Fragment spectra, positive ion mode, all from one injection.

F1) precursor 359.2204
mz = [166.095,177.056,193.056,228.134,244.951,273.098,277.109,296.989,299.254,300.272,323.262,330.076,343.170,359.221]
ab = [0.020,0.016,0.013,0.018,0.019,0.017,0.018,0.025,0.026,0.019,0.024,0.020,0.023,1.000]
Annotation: Best ion formula, uncertain: C20H32NaO4+. This scan alone may not settle the call. Eluted at 8.3 min.

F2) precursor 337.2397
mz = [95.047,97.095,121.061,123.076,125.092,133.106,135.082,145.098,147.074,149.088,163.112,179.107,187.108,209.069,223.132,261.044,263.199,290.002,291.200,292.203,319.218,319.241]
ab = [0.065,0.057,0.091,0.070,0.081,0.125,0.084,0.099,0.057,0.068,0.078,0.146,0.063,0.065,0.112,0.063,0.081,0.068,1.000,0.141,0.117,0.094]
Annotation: Composition C20H33O4+; not identified further. This scan alone may not settle the call. Some main peaks are unassigned, so the spectrum may be mixed. Eluted at 8.4 min.

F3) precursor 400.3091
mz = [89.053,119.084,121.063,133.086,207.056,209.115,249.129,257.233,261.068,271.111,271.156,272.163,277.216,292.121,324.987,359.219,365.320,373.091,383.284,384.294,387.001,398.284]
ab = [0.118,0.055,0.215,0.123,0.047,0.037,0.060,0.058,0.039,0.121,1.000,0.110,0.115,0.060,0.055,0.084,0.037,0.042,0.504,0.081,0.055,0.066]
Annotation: Composition C22H42NO5+; not identified further. This scan alone may not settle the call. Eluted at 8.4 min.

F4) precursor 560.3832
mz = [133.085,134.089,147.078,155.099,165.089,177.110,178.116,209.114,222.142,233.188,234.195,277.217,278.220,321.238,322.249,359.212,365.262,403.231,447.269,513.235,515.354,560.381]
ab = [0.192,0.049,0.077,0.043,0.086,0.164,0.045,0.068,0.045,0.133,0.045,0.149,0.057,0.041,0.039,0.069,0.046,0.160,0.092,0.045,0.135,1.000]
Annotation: Likely formula C29H50O9 ([M+NH4]+, ion C29H54NO9+). This scan alone may not settle the call. Eluted at 8.4 min.
Fragment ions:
  560.381 = C29H54NO9+ (precursor)
  515.354 = C28H51O8+ loss of CH3NO
  447.269 = C26H39O6+ loss of C3H15NO3
  403.231 = C20H35O8+ loss of C9H19NO
  321.238 = C20H33O3+
  277.217 = C18H29O2+
  233.188 = C16H25O+
  177.110 = C8H17O4+
  165.089 = C10H13O2+
  133.085 = C6H13O3+
Chance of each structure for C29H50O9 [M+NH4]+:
  CC(C)(C)CC(C)(C)c1ccc(OCCOCCOCCOCCOCCOCCOCCOC=O)cc1 (in silico) (0.10)
  something else (0.90)

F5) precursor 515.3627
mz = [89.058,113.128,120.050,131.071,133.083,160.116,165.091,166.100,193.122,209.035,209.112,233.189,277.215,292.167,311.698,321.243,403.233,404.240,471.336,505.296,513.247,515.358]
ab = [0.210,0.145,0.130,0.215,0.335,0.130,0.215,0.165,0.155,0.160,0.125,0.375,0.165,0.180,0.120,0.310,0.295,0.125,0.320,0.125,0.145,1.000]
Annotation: Best ion formula, uncertain: C28H51O8+. This scan alone may not settle the call. Eluted at 8.4 min.

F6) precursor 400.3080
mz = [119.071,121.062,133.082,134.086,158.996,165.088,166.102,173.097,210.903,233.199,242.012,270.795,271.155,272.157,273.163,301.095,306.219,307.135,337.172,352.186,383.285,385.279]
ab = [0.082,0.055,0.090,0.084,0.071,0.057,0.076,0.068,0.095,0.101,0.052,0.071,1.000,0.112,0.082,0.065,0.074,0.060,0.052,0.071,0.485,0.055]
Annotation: Composition C22H42NO5+; not identified further. This scan alone may not settle the call. Eluted at 8.4 min.
Fragment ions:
  271.155 = C14H23O5+ loss of C8H19N
  119.071 = C5H11O3+

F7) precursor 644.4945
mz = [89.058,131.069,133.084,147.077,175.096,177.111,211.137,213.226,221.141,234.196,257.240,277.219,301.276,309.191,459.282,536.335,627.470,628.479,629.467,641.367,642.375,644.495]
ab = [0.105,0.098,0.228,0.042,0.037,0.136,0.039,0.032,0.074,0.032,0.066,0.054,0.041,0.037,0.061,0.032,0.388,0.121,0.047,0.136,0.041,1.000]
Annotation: [M+NH4]+ of C32H66O11; probably CCCCCCCCCCCCOCCOCCOCCOCCOCCOCCOCCOCCOCCOCCO or a near isomer. Eluted at 8.4 min.

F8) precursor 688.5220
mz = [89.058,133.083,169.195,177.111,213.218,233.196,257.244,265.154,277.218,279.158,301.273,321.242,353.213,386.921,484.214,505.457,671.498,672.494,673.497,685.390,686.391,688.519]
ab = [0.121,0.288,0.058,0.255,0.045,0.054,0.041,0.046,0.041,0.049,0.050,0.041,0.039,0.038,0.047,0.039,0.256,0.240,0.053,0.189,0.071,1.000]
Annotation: Likely formula C34H70O12 ([M+NH4]+, ion C34H74NO12+). Eluted at 8.4 min.

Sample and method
Organism: Citrus sinensis
Instrument: maXis 4G
Extract: ethanol (100%)
Material: leaf
Project: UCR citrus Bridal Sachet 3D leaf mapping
